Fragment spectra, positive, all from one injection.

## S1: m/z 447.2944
S (above 20% of base peak):
164.070 / 168.102 [C9H14NO2+] / 180.101 / 322.211 [C17H28N3O3+] / 447.293 [C24H39N4O4+ (precursor)]
M (5-20%):
108.080 [C7H10N+] / 126.091 [C7H12NO+] / 136.076 [C8H10NO+] / 169.102 / 182.082 [C9H12NO3+] / 233.077 / 237.109 / 304.203 / 307.087 / 307.125 / 308.113 / 323.213 / 325.138
Annotation: Tentative composition C24H39N4O4+. A better scan would help confirm this. (p = 0.76). RT = 248 s

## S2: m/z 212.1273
S (above 20% of base peak):
105.033 [C7H5O+ benzoyl] / 149.060 [C9H9O2+ (piece *CCOC(=O)c1ccccc1)]
M (5-20%):
77.038 [C6H5+ phenyl] / 106.037 / 107.085 [C8H11+] / 123.079 / 126.090 / 138.127
W (below 5%):
95.049 / 112.074 / 119.085 / 122.097 / 148.109 / 150.063 / 150.089 / 152.069 / 167.093 / 210.043
Annotation: [M+NH4]+ of C11H14O3, probably 2-ethoxyethyl benzoate, CCOCCOC(=O)c1ccccc1. (p = 0.71). RT = 248 s.
Possible structures for C11H14O3 [M+NH4]+ (probability): 2-ethoxyethyl benzoate, CCOCCOC(=O)c1ccccc1 (0.71) | 2-ethoxy-2-phenyl-1,3-dioxolane, CCOC1(c2ccccc2)OCCO1 (0.06) | something else (0.23)

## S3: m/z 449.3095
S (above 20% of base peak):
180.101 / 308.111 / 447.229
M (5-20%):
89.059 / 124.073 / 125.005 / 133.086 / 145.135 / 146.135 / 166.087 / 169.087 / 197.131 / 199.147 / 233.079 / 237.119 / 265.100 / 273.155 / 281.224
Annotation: By mass alone: 89.059 C4H9O2+. RT = 257 s

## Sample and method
Species: Homo sapiens
Mass spectrometer: maXis
Method: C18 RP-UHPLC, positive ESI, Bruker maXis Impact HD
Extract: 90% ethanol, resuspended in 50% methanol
Material: feces (swab extract)
Study: feeding study
